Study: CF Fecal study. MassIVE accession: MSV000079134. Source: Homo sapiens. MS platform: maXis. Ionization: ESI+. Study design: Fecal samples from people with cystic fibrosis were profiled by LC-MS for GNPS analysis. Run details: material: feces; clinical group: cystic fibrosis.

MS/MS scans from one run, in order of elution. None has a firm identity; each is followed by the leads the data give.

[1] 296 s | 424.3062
m/z 407.279  357 (C24H39O5+ (NH3 lost)) / 390.272  183 / 389.268  741 (C24H37O4+ (H2O + NH3 lost)) / 372.261  159 / 371.259  457 (C24H35O3+ (2 H2O + NH3 lost)) / 354.253  299 / 353.247  999 (C24H33O2+ (H9NO3 lost)) / 335.237  261 (C24H31O+ (H11NO4 lost)) / 317.224  128 / 307.241  216 (C23H31+) / 271.168  111 / 243.138  153 / 209.132  120 (C16H17+) / 197.132  144 (C15H17+)
-> [M+NH4]+ of C24H38O5, probably 3-alpha-7-beta-12-keto, CC(CCC(=O)O)C1CCC2C3C(O)CC4CC(O)CCC4(C)C3CC(=O)C12C. Class: Steroids and steroid derivatives.
Ranked candidates for C24H38O5 [M+NH4]+: 3-alpha-7-beta-12-keto, CC(CCC(=O)O)C1CCC2C3C(O)CC4CC(O)CCC4(C)C3CC(=O)C12C: 0.79; not listed: 0.21

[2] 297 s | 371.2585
m/z 371.257  679 (C24H35O3+ (precursor)) / 356.265  197 / 355.263  999 / 354.250  189 / 353.247  808 (C24H33O2+ (H2O lost)) / 335.236  277 (C24H31O+ (2 H2O lost)) / 245.154  188 (C16H21O2+) / 239.180  141 (C18H23+) / 213.166  141 / 197.132  191 (C15H17+) / 185.132  126 (C14H17+) / 171.116  143 (C13H15+) / 157.101  159 (C12H13+) / 131.084  147 (C10H11+)
-> Ion formula C24H35O3+; adduct and structure open.

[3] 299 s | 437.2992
m/z 437.301  999 (C24H41N2O5+ (precursor)) / 400.325  17 / 399.329  14 / 241.114  14 / 237.164  16 (C18H21+) / 197.130  14 / 145.103  20 / 141.065  145 (C6H9N2O2+) / 139.112  33 (C9H15O+) / 123.113  20 / 123.054  292 (C6H7N2O+) / 121.100  62 (C9H13+) / 95.058  30
-> C24H41N2O5+; most likely C24H40N2O5 as [M+H]+. No structure assigned. This scan alone may not settle the call.

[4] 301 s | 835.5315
m/z 835.535  109 (C48H76NaO10+ (precursor)) / 651.112  82 / 432.263  109 / 430.267  250 / 429.261  999 / 427.246  192 / 425.294  126 / 407.279  103 (C24H39O5+) / 372.260  84 / 353.244  108 (C22H34NaO2+) / 262.111  83 / 254.137  95 / 197.127  98 / 133.084  102
-> Best ion formula, uncertain: C48H76NaO10+.

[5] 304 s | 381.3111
m/z 381.310  659 (C22H41N2O3+ (precursor)) / 364.303  171 / 363.300  999 (C22H39N2O2+ (H2O lost)) / 346.275  145 / 345.290  56 (C22H37N2O+ (2 H2O lost)) / 292.225  109 (C18H30NO2+ (C4H11NO lost)) / 275.196  51 / 247.207  51 / 173.130  58 / 163.110  51 / 163.075  158 (C10H11O2+) / 161.098  66 / 151.076  147 / 135.079  75 (C9H11O+)
-> Best ion formula, uncertain: C22H41N2O3+.

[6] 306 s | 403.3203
m/z 403.316  372 (C26H43O3+ (precursor)) / 386.314  385 / 385.310  999 (C26H41O2+ (H2O lost)) / 367.299  287 (C26H39O+ (2 H2O lost)) / 349.290  295 (C26H37+ (3 H2O lost)) / 239.178  191 / 227.179  158 (C17H23+) / 215.175  195 / 213.163  167 (C16H21+) / 185.133  158 (C14H17+) / 161.131  184 (C12H17+) / 159.117  171 (C12H15+) / 149.132  138 (C11H17+) / 145.102  251
-> Tentatively CC(CCC(O)CCO)C1CCC2C3C(O)CC4CC(O)CCC4(C)C3CC(O)C12C or a related isomer (C26H46O5, [M+H-2H2O]+). Class: Steroids and steroid derivatives.

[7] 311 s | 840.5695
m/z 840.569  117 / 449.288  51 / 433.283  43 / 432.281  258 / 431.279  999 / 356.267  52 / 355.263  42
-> Best ion formula, uncertain: C48H80NaO10+. What was isolated is the M+1 isotope of that ion.

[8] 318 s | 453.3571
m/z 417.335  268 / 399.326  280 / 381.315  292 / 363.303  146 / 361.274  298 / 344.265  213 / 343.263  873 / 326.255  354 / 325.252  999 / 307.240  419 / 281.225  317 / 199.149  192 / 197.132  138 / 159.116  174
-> Best ion formula, uncertain: C27H49O5+. Much of the strong signal is not assigned to this ion.

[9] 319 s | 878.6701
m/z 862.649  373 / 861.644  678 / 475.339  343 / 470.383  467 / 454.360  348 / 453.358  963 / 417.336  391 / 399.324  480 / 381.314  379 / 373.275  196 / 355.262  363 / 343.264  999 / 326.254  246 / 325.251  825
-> Precursor loses NH3 to 861.644.

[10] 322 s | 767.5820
m/z 475.162  101 / 376.287  97 / 375.286  111 / 359.291  105 / 358.284  285 / 357.279  999 (C24H37O2+) / 340.269  121 / 339.268  77 (C24H35O+) / 247.169  98 (C16H23O2+) / 221.152  119 (C14H21O2+) / 215.180  89 / 175.150  101 / 163.146  90 / 161.133  128
-> Tentatively CC(CCC(=O)OC1CCC2(C)C(CCC3C2CC(O)C2(C)C(C(C)CCC(=O)O)CCC32)C1)C1CCC2C3CCC4CC(O)CCC4(C)C3CC(O)C12C or a related isomer (C48H78O7, [M+H]+).
Ranked candidates for C48H78O7 [M+H]+: CC(CCC(=O)OC1CCC2(C)C(C1)CC(O)C1C2CCC2(C)C(C(C)CCC(=O)O)CCC12)C1CCC2C3C(O)CC4CC(O)CCC4(C)C3CCC12C: 0.12; CC(CCC(=O)OC1CCC2(C)C(CCC3C2CC(O)C2(C)C(C(C)CCC(=O)O)CCC32)C1)C1CCC2C3CCC4CC(O)CCC4(C)C3CC(O)C12C: 0.08; CC(CCC(=O)O)C1CCC2C3C(O)CC4CC(OC(=O)CCC(C)C5CCC6C7CCC8CC(O)CCC8(C)C7CC(O)C56C)CCC4(C)C3CCC12C: 0.03; CC(CCC(=O)OC1CCC2(C)C(C1)CC(O)C1C2CCC2(C)C(C(C)CCC(=O)O)CCC12)C1CCC2C3CC(O)C4CC(O)CCC4(C)C3CCC12C: 0.03; CC(CCC(=O)OC1CC2CC(O)CCC2(C)C2CCC3(C)C(C(C)CCC(=O)O)CCC3C12)C1CCC2C3C(O)CC4CC(O)CCC4(C)C3CCC12C: 0.03; not listed: 0.71

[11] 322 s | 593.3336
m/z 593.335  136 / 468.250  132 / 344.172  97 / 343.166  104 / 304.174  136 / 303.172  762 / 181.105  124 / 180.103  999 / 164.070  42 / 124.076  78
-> C33H45N4O6+; most likely C33H44N4O6 as [M+H]+. No structure assigned.

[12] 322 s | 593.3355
m/z 593.334  214 (C33H45N4O6+ (precursor)) / 469.252  49 / 468.249  193 / 344.172  150 (C19H24N2O4+•) / 343.166  202 (C19H23N2O4+) / 304.174  210 / 303.172  931 / 181.105  197 / 180.103  999 / 164.070  57 (C9H10NO2+) / 124.075  150 (C7H10NO+)
-> C33H45N4O6+; most likely C33H44N4O6 as [M+H]+. No structure assigned.
Ranked candidates for C33H44N4O6 [M+H]+: Urobilinogen, CCC1=C(C)C(Cc2[nH]c(Cc3[nH]c(CC4NC(=O)C(C)=C4CC)c(C)c3CCC(=O)O)c(CCC(=O)O)c2C)NC1=O: 0.47; CCC1=C(C)C(Cc2[nH]c(Cc3[nH]c(CC4NC(=O)C(CC)=C4C)c(C)c3CCC(=O)O)c(CCC(=O)O)c2C)NC1=O: 0.14; not listed: 0.39

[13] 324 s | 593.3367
m/z 593.334  188 (C33H45N4O6+ (precursor)) / 469.253  57 / 468.250  193 / 344.172  137 (C19H24N2O4+•) / 343.166  168 / 304.173  192 / 303.172  936 (C20H21N3+•) / 181.106  161 / 180.103  999 / 164.070  51 (C9H10NO2+) / 124.076  124 (C7H10NO+)
-> C33H45N4O6+; most likely C33H44N4O6 as [M+H]+. No structure assigned.
Ranked candidates for C33H44N4O6 [M+H]+: Urobilinogen, CCC1=C(C)C(Cc2[nH]c(Cc3[nH]c(CC4NC(=O)C(C)=C4CC)c(C)c3CCC(=O)O)c(CCC(=O)O)c2C)NC1=O: 0.47; CCC1=C(C)C(Cc2[nH]c(Cc3[nH]c(CC4NC(=O)C(CC)=C4C)c(C)c3CCC(=O)O)c(CCC(=O)O)c2C)NC1=O: 0.14; not listed: 0.39

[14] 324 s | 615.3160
m/z 615.316  999 (C33H44N4NaO6+ (precursor)) / 491.226  44 / 367.163  52 / 325.153  190 / 314.155  115 / 313.152  841 / 281.158  47 (C11H22N4NaO3+) / 254.247  47 (C16H32NO+) / 203.087  81 / 202.082  746 / 190.082  94 (C6H12N3O4+) / 188.067  57 / 180.100  52 / 146.058  96
-> [M+Na]+ of C33H44N4O6, probably Urobilinogen, CCC1=C(C)C(Cc2[nH]c(Cc3[nH]c(CC4NC(=O)C(C)=C4CC)c(C)c3CCC(=O)O)c(CCC(=O)O)c2C)NC1=O.
Ranked candidates for C33H44N4O6 [M+Na]+: Urobilinogen, CCC1=C(C)C(Cc2[nH]c(Cc3[nH]c(CC4NC(=O)C(C)=C4CC)c(C)c3CCC(=O)O)c(CCC(=O)O)c2C)NC1=O: 0.71; CCC1=C(C)C(Cc2[nH]c(Cc3[nH]c(CC4NC(=O)C(CC)=C4C)c(C)c3CCC(=O)O)c(CCC(=O)O)c2C)NC1=O: 0.08; not listed: 0.21

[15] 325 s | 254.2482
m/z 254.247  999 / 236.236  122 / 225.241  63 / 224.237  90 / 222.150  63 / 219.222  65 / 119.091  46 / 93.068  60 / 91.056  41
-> Ion formula C16H32NO+; adduct and structure open.

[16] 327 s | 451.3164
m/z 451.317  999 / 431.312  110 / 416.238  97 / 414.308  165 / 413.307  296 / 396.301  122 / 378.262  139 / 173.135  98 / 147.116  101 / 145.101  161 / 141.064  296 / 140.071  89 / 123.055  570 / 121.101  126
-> Best ion formula, uncertain: C25H43N2O5+.

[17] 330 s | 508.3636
m/z 473.343  200 / 472.344  731 / 470.357  123 / 456.338  102 / 455.336  402 (C26H47O6+ (C3H3N lost)) / 454.329  999 (C29H44NO3+ (3 H2O lost)) / 379.303  166 (C20H43O6+) / 253.195  175 (C19H25+) / 241.196  116 / 201.163  102 (C15H21+) / 199.150  158 / 173.134  173 / 161.134  129 / 145.101  196 (C11H13+)
-> C29H50NO6+; most likely C29H49NO6 as [M+H]+. No structure assigned. This scan alone may not settle the call.

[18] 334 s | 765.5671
m/z 392.287  88 / 391.285  361 (C24H39O4+) / 375.289  94 (C24H39O3+) / 373.273  149 (C24H37O3+) / 358.282  234 / 357.280  999 (C24H37O2+) / 356.266  65 / 355.264  230 (C24H35O2+) / 337.252  86 (C24H33O+)
-> Best ion formula, uncertain: C48H77O7+.

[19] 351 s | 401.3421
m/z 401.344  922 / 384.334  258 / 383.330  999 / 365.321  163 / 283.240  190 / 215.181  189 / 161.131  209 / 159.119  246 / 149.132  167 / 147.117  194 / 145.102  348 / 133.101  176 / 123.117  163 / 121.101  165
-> Precursor loses H2O to 383.330, 2 H2O to 365.321. Ranked ion formulas (unconfirmed): C27H45O2+ 0.96. Under C27H45O2+: main product ions: 383.330 C27H43O+, 365.321 C27H41+, 283.240 C21H31+, 161.131 C12H17+, 149.132 C11H17+, 147.117 C11H15+, 145.102 C11H13+, 133.101 C10H13+, 123.117 C9H15+, 121.101 C9H13+.

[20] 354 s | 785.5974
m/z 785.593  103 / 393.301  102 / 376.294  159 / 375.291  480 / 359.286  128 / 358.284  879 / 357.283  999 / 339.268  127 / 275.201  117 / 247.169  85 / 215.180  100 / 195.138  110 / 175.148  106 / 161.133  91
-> Ion formula C48H81O8+; adduct and structure open.

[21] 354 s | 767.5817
m/z 376.294  65 / 375.288  123 (C24H39O3+) / 359.282  49 / 358.282  224 / 357.279  999 (C24H37O2+) / 339.269  40 / 275.203  40 / 247.169  56 (C16H23O2+) / 175.145  54 / 163.150  48 / 149.131  65 (C11H17+) / 147.119  40
-> Best ion formula, uncertain: C48H79O7+. Another ion of the same compound would help confirm this.

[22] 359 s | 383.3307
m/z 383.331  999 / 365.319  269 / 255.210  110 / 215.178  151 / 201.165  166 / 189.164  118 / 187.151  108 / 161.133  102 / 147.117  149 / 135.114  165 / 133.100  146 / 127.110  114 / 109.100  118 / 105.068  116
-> Ion formula C27H43O+; adduct and structure open.

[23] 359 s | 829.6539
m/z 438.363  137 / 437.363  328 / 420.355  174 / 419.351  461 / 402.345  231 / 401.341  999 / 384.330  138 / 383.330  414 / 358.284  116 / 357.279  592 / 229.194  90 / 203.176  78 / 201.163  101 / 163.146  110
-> Not annotated.

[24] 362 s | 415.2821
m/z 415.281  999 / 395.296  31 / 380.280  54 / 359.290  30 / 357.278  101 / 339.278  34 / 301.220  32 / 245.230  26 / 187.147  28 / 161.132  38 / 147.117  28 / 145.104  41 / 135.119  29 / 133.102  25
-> Tentatively ChenoDeoxyCholic acid, CC(CCC(=O)O)C1CCC2C3C(O)CC4CC(O)CCC4(C)C3CCC12C or a related isomer (C24H40O4, [M+Na]+).

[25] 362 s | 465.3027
m/z 465.301  999 (C27H45O4S+ (precursor)) / 355.192  87 (C19H31O4S+) / 303.161  135 (C15H27O4S+) / 289.147  121 (C14H25O4S+) / 257.224  80 (C19H29+) / 229.195  92 (C17H25+) / 215.182  239 (C13H27S+) / 201.163  156 (C15H21+) / 161.132  82 (C12H17+) / 159.114  121 / 149.131  80 / 147.118  164 / 133.102  84 (C10H13+) / 107.087  79
-> C27H45O4S+; most likely C27H48O6S as [M+H-2H2O]+. No structure assigned.
Ranked candidates for C27H48O6S [M+H-2H2O]+: CC(C)C(CCC(C)C1CCC2C3C(O)CC4CC(O)CCC4(C)C3CCC12C)OS(=O)(=O)O: 0.17; CC(CCCC(C)C1CCC2C3C(O)CC4CC(O)CCC4(C)C3CCC12C)COS(=O)(=O)O (in silico): 0.08; not listed: 0.75

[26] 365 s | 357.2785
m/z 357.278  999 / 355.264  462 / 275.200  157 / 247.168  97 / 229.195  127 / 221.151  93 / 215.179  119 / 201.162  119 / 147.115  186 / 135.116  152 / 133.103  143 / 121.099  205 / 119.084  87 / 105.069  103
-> Ion formula C24H37O2+; adduct and structure open.

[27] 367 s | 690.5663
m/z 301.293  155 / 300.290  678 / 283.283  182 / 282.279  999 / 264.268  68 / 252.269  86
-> Ranked ion formulas (unconfirmed): C42H76NO6+ 0.62. Under C42H76NO6+: assigned ions: 300.290 C18H38NO2+, 282.279 C18H36NO+, 264.268 C18H34N+, 252.269 C17H34N+.

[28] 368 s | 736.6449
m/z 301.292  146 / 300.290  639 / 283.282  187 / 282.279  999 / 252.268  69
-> Ranked ion formulas (unconfirmed): C45H86NO6+ 0.75. If right, neutral C45H82O6, [M+NH4]+. Under C45H86NO6+: fragments: 300.290 C18H38NO2+, 282.279 C18H36NO+, 252.268 C17H34N+.

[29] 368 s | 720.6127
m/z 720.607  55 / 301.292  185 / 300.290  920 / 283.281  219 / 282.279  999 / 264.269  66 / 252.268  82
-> Ranked ion formulas (unconfirmed): C44H82NO6+ 0.83. If right, neutral C44H78O6, [M+NH4]+. Under C44H82NO6+: assigned ions: 300.290 C18H38NO2+, 282.279 C18H36NO+, 264.269 C18H34N+, 252.268 C17H34N+.
